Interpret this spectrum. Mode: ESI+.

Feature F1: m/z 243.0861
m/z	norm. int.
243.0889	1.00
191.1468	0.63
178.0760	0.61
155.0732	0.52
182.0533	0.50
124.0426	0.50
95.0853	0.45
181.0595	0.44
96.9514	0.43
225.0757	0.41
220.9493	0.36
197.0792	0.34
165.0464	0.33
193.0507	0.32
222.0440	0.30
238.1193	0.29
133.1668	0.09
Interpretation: Precursor loses H2O to 225.0757, CH2O2 to 197.0792. Small ions: 95.0853 C7H11+. No confident formula. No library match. Retention 2.0 min.

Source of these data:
Organism or sample type: Homo sapiens
Instrument: maXis
Run details: method: C18 positive ESI, maXis Q-TOF; time: week 9; clinical group: healthy; treatment: personal products resumed; material: skin swab, Armpit
Title: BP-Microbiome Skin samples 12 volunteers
